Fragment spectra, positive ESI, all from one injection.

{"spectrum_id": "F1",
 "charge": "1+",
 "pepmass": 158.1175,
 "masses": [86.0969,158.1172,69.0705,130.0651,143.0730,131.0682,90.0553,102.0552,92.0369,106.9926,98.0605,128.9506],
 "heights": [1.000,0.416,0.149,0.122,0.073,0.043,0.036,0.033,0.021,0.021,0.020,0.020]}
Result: Ion C8H16NO2+, likely [M+H]+ of C8H15NO2; structure open. Estimated probability 0.85. RT = 356 s.
Annotated peaks: 69.0705 C5H9+ (loss of C3H7NO2) | 86.0969 C5H12N+ (loss of C3H4O2) | 158.1172 precursor

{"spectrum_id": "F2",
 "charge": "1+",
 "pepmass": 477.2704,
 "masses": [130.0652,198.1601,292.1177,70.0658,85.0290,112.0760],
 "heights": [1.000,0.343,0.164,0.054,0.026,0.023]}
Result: Ion formula probably C24H37N4O6+. Estimated probability 0.59. RT = 356 s.
Annotated peaks: 70.0658 C4H8N+ | 130.0652 C9H8N+ | 198.1601 C10H20N3O+ | 292.1177 C13H16N4O4+•

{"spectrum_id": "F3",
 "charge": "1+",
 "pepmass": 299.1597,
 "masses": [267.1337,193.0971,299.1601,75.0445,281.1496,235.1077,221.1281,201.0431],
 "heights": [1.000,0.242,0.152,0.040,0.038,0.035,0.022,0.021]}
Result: Ion C14H23N2O5+, likely [M+H]+ of C14H22N2O5; structure open. RT = 356 s

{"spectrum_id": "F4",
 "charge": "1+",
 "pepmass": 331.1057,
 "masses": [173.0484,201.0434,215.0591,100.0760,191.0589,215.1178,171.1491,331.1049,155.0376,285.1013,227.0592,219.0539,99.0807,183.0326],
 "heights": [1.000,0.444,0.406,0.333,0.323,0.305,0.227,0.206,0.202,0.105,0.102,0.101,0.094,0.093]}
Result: Likely calcium adduct ion: CaC13H23O7+. Estimated probability 0.59. RT = 358 s

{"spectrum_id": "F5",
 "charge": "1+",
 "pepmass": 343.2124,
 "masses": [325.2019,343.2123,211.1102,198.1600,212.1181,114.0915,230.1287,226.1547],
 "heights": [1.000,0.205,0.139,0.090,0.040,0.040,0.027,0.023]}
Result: Ion formula probably C19H27N4O2+. RT = 358 s

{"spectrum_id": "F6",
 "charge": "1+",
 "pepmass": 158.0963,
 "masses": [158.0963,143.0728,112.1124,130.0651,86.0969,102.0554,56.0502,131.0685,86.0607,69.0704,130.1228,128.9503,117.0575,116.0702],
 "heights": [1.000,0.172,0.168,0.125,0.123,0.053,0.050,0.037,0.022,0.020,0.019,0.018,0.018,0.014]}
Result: The ion is C11H12N+. May be an in-source fragment. RT = 358 s

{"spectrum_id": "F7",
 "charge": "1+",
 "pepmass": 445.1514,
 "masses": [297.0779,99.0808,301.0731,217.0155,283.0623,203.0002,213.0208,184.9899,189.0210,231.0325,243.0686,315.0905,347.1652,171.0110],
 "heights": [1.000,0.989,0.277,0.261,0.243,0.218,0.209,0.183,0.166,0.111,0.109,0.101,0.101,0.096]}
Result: Likely iron adduct ion: FeC16H36NO7Cl+. Estimated probability 0.54. RT = 358 s

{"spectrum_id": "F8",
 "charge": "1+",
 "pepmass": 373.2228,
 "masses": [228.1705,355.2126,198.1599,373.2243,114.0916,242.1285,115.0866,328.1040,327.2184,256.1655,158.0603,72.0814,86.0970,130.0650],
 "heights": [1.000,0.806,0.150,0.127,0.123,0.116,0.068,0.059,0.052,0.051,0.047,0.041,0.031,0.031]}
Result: Ion formula probably C20H29N4O3+. Estimated probability 0.59. RT = 359 s.
Annotated peaks: 72.0814 C4H10N+ | 114.0916 C6H12NO+ | 115.0866 C5H11N2O+ | 158.0603 C10H8NO+ | 198.1599 C10H20N3O+ (loss of C10H9NO2) | 228.1705 C11H22N3O2+ (loss of C9H7NO) | 242.1285 C14H16N3O+ (loss of C6H13NO2) | 256.1655 C12H22N3O3+ (loss of C8H7N) | 327.2184 C19H27N4O+ (loss of CH2O2) | 373.2243 precursor

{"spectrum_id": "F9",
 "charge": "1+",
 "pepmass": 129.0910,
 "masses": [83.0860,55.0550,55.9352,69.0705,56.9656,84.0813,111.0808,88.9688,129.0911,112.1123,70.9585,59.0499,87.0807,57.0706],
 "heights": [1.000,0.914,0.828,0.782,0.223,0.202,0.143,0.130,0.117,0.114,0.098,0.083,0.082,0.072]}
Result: Precursor loses H2O to 111.0808, CH2O2 to 83.0860, C2H4O2 to 69.0705. Low-mass fragments fit 111.0808 C7H11O+, 87.0807 C5H11O+, 84.0813 C5H10N+, 83.0860 C6H11+, 69.0705 C5H9+. Often a marker: 84.0813 (lysine or pipecolate immonium); isomers are possible. Formula: undetermined. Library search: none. RT = 359 s

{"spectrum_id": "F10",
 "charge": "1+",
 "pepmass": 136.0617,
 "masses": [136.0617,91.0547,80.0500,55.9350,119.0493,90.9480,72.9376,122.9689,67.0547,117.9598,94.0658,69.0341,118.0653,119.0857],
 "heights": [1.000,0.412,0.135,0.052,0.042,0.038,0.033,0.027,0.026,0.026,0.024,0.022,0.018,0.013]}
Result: The ion is C5H6N5+. RT = 360 s

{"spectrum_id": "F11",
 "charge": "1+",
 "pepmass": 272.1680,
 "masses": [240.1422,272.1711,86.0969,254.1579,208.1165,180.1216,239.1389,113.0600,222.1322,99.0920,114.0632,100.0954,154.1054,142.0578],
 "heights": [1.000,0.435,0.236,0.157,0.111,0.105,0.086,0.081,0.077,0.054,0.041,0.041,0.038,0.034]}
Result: Ion C14H26NO2S+, likely [M+H]+ of C14H25NO2S; structure open. Estimated probability 0.80. RT = 361 s.
Annotated peaks: 86.0969 C5H12N+ (loss of C9H14O2S) | 113.0600 C6H9O2+ (loss of C8H17NS) | 208.1165 C12H18NS+ (loss of C2H8O2) | 222.1322 C13H20NS+ (loss of CH6O2) | 240.1422 C13H22NOS+ (loss of CH4O) | 254.1579 C14H24NOS+ (loss of H2O) | 272.1711 precursor

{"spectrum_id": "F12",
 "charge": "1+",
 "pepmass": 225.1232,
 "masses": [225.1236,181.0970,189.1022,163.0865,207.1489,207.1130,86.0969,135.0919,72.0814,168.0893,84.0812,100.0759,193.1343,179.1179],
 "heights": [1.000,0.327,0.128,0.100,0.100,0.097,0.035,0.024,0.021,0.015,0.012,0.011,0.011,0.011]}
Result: Ion C11H17N2O3+, likely [M+H]+ of C11H16N2O3; structure open. Estimated probability 0.71. RT = 361 s.
Annotated peaks: 72.0814 C4H10N+ (loss of C7H7NO3) | 86.0969 C5H12N+ (loss of C6H5NO3) | 135.0919 C8H11N2+ (loss of C3H6O3) | 163.0865 C9H11N2O+ (loss of C2H6O2) | 181.0970 C9H13N2O2+ (loss of C2H4O) | 189.1022 C11H13N2O+ (loss of 2 H2O) | 207.1130 C11H15N2O2+ (loss of H2O) | 225.1236 precursor

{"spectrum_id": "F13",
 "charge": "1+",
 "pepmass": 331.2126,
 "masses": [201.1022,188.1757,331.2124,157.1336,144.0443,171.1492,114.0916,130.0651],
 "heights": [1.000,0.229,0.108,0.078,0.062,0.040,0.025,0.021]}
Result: Ion formula probably C18H27N4O2+. Estimated probability 0.51. RT = 366 s.
Candidates for C18H26N4O2 [M+H]+, with the chance of each: 20% Adb-butinaca, CCCCn1nc(C(=O)NC(C(N)=O)C(C)(C)C)c2ccccc21 | 80% none of these
Annotated peaks: 144.0443 C9H6NO+ (loss of C9H21N3O) | 157.1336 C8H17N2O+ (loss of C10H10N2O) | 171.1492 C9H19N2O+ (loss of C9H8N2O) | 188.1757 C9H22N3O+ (loss of C9H5NO) | 201.1022 C12H13N2O+ (loss of C6H14N2O) | 331.2124 precursor

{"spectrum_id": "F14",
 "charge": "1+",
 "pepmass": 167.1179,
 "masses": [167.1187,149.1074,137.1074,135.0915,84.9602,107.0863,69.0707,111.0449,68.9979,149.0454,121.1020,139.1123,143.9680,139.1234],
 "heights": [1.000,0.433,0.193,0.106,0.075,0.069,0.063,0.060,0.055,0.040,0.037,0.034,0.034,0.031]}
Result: Ion C9H15N2O+, likely [M+H]+ of C9H14N2O; structure open. Estimated probability 0.85. RT = 366 s.
Annotated peaks: 69.0707 C5H9+ (loss of C4H6N2O) | 107.0863 C8H11+ (loss of CH4N2O) | 135.0915 C8H11N2+ (loss of CH4O) | 137.1074 C8H13N2+ (loss of CH2O) | 139.1234 C8H15N2+ (loss of CO) | 149.1074 C9H13N2+ (loss of H2O) | 167.1187 precursor

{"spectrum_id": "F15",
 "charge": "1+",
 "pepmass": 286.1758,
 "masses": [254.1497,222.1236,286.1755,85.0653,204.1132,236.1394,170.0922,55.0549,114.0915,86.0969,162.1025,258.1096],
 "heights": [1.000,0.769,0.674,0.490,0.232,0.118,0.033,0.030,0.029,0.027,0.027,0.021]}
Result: Ion formula probably C13H24N3O4+. This ion alone may not settle the call. Estimated probability 0.87. RT = 366 s.
Annotated peaks: 85.0653 C5H9O+ | 204.1132 C11H14N3O+ (loss of C2H10O3) | 222.1236 C11H16N3O2+ (loss of C2H8O2) | 236.1394 C12H18N3O2+ (loss of CH6O2) | 254.1497 C12H20N3O3+ (loss of CH4O) | 286.1755 precursor

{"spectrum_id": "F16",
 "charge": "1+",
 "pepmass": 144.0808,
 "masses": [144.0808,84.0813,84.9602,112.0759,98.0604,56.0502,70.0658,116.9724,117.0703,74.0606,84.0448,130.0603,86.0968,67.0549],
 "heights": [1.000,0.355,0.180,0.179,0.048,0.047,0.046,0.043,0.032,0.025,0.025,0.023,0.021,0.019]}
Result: Ion formula probably C10H10N+. RT = 366 s

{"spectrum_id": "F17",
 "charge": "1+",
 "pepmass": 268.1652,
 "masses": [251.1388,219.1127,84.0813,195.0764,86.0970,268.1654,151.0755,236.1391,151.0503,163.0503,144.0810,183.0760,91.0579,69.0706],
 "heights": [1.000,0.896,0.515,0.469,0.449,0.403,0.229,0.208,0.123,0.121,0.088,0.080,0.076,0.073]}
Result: The ion is C13H22N3O3+. Estimated probability 0.98. RT = 368 s.
Annotated peaks: 69.0706 C5H9+ (loss of C8H13N3O3) | 84.0813 C5H10N+ (loss of C8H12N2O3) | 86.0970 C5H12N+ (loss of C8H10N2O3) | 144.0810 C10H10N+ (loss of C3H12N2O3) | 151.0503 C7H7N2O2+ (loss of C6H15NO) | 151.0755 C9H11O2+ (loss of C4H11N3O) | 183.0760 C8H11N2O3+ (loss of C5H11N) | 195.0764 C9H11N2O3+ (loss of C4H11N) | 219.1127 C12H15N2O2+ (loss of CH7NO) | 236.1391 C12H18N3O2+ (loss of CH4O) | 268.1654 precursor

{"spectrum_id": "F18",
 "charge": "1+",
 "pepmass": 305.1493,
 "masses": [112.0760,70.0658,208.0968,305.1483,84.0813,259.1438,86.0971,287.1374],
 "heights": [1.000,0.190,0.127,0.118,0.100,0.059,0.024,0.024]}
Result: Ion formula probably C16H21N2O4+. This spectrum alone may not be enough to confirm it. Estimated probability 0.61. RT = 369 s.
Annotated peaks: 70.0658 C4H8N+ | 84.0813 C5H10N+ | 112.0760 C6H10NO+ (loss of C10H11NO3) | 208.0968 C11H14NO3+ (loss of C5H7NO) | 305.1483 precursor

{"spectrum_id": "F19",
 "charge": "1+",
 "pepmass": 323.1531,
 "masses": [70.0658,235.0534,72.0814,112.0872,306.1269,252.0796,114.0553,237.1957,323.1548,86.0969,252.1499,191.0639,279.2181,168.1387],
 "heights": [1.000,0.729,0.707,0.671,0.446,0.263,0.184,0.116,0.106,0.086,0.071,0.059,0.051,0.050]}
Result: Ion formula probably C15H23N4O2S+. Estimated probability 0.59. RT = 369 s.
Annotated peaks: 70.0658 C4H8N+ | 72.0814 C4H10N+ | 86.0969 C5H12N+ | 112.0872 C5H10N3+ | 114.0553 C5H8NO2+ | 168.1387 C10H18NO+ (loss of C5H5N3OS) | 191.0639 C10H11N2S+ (loss of C5H12N2O2) | 235.0534 C11H11N2O2S+ (loss of C4H12N2) | 323.1548 precursor

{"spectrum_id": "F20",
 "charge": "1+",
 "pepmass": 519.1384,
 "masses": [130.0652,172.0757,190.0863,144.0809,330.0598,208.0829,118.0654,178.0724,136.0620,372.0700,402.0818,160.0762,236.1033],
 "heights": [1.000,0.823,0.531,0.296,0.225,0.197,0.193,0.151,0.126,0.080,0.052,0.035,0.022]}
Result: Low-mass fragments fit 144.0809 C10H10N+, 136.0620 C5H6N5+, 130.0652 C9H8N+, 118.0654 C8H8N+. Often a marker: 130.0652 (indole methylene); isomers are possible. Formula: undetermined. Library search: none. RT = 371 s

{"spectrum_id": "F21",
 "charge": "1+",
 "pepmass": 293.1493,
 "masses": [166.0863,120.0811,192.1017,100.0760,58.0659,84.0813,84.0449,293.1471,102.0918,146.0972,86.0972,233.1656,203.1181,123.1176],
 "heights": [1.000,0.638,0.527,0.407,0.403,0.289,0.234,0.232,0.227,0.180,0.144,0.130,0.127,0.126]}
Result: Ion C15H21N2O4+, likely [M+H]+ of C15H20N2O4; structure open. Likely class: Carboxylic acids and derivatives. Estimated probability 0.84. RT = 371 s.
Annotated peaks: 58.0659 C3H8N+ | 84.0449 C4H6NO+ | 84.0813 C5H10N+ | 86.0972 C5H12N+ | 100.0760 C5H10NO+ (loss of C10H11NO3) | 102.0918 C5H12NO+ (loss of C10H9NO3) | 120.0811 C8H10N+ (loss of C7H11NO4) | 123.1176 C9H15+ (loss of C6H6N2O4) | 146.0972 C10H12N+ (loss of C5H9NO4) | 166.0863 C9H12NO2+ (loss of C6H9NO2) | 192.1017 C11H14NO2+ (loss of C4H7NO2) | 203.1181 C12H15N2O+ (loss of C3H6O3) | 293.1471 precursor

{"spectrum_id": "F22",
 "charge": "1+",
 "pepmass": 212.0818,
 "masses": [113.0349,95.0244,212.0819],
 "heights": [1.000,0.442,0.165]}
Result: Low-mass fragments fit 95.0244 C4H3N2O+. Formula: undetermined. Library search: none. RT = 372 s

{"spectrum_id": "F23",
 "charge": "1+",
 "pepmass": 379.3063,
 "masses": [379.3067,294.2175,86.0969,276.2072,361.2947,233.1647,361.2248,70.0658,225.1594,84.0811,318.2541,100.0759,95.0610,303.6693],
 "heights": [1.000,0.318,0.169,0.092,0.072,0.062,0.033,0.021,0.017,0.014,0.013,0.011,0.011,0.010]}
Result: Low-mass fragments fit 86.0969 C5H12N+, 70.0658 C4H8N+. Often a marker: 86.0969 (leucine or isoleucine immonium); isomers are possible. Formula: undetermined. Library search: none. RT = 372 s

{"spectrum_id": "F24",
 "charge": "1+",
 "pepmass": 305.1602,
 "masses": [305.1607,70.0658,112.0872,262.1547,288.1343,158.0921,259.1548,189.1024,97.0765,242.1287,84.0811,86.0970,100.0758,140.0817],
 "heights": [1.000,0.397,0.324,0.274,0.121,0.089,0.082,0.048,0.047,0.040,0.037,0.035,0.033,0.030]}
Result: Precursor loses NH3 to 288.1343, HNCO to 262.1547, CH2O2 to 259.1548. Low-mass fragments fit 112.0872 C5H10N3+, 100.0758 C5H10NO+, 97.0765 C5H9N2+, 86.0970 C5H12N+, 84.0811 C5H10N+, 70.0658 C4H8N+. Often a marker: 70.0658 (proline immonium); isomers are possible. Formula: undetermined. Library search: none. RT = 373 s

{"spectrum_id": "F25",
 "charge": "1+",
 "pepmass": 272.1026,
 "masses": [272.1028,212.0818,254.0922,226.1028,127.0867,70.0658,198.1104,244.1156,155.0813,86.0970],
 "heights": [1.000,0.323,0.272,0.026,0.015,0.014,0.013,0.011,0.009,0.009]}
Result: Ion C14H14N3O3+, likely [M+H]+ of C14H13N3O3; structure open. Estimated probability 0.78. RT = 373 s.
Candidates for C14H13N3O3 [M+H]+, with the chance of each: 24% 3-[4-(pyridazine-4-carbonylamino)phenyl]propanoic acid, O=C(O)CCc1ccc(NC(=O)c2ccnnc2)cc1 | 4% Cc1[nH]c2nc3ccccc3n2c(=O)c1CCC(=O)O | 4% Cc1nc2c3ccccc3[nH]n2c(=O)c1CCC(=O)O | 4% 2-(4-acetamidoanilino)pyridine-3-carboxylic acid, CC(=O)Nc1ccc(Nc2ncccc2C(=O)O)cc1 | 64% none of these
Annotated peaks: 70.0658 C4H8N+ | 212.0818 C12H10N3O+ (loss of C2H4O2) | 254.0922 C14H12N3O2+ (loss of H2O) | 272.1028 precursor

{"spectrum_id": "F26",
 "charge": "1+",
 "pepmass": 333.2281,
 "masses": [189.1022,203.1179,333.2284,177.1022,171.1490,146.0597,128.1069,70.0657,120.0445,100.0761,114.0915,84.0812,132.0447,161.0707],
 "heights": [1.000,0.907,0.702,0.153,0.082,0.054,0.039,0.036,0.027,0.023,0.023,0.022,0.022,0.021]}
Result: Candidate ion formulas, none certain: C18H29N4O2+ (score 0.39, explains 84%). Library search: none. RT = 374 s

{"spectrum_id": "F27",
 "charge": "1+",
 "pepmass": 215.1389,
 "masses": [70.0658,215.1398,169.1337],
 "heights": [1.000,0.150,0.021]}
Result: [M+H]+ of C10H18N2O3; a weak lead is H-Pro-Val-OH, CC(C)C(NC(=O)C1CCCN1)C(=O)O or something close to it. Estimated probability 0.64. RT = 374 s.
Candidates for C10H18N2O3 [M+H]+, with the chance of each: 64% H-Pro-Val-OH, CC(C)C(NC(=O)C1CCCN1)C(=O)O | 36% none of these
Annotated peaks: 70.0658 C4H8N+ (loss of C6H11NO3) | 215.1398 precursor

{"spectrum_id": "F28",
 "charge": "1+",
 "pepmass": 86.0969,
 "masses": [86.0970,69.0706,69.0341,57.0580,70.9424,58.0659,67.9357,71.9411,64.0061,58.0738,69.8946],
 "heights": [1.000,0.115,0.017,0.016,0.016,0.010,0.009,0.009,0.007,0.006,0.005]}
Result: Precursor loses NH3 to 69.0706. Low-mass fragments fit 69.0706 C5H9+. Formula: undetermined. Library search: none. RT = 374 s

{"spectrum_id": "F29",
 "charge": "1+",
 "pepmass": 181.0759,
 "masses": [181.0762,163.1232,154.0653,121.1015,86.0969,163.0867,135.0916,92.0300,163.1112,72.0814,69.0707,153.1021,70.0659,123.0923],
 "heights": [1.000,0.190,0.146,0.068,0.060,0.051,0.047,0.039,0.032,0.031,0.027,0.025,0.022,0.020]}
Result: Ion formula probably C12H9N2+. This scan alone may not settle the call. RT = 374 s

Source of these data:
Organism: Caenorhabditis elegans
MS platform: Q Exactive HF
Genotype: wild type (N2)
Material: spent medium (exo-metabolome)
Method: MS2 acquisition: top5
Dataset: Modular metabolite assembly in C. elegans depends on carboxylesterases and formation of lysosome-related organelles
Keywords: metabolomics, C. elegans, carboxylesterase, biosynthesis, Lysosome related organelles, Gut granules
